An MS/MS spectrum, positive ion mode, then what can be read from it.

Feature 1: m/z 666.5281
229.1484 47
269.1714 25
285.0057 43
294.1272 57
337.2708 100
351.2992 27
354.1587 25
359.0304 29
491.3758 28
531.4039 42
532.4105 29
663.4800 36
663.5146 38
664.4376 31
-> Ion formula probably C39H72NO7+. This scan alone may not settle the call. RT = 9.6 min

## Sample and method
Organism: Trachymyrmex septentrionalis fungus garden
Mass spectrometer: maXis
Sample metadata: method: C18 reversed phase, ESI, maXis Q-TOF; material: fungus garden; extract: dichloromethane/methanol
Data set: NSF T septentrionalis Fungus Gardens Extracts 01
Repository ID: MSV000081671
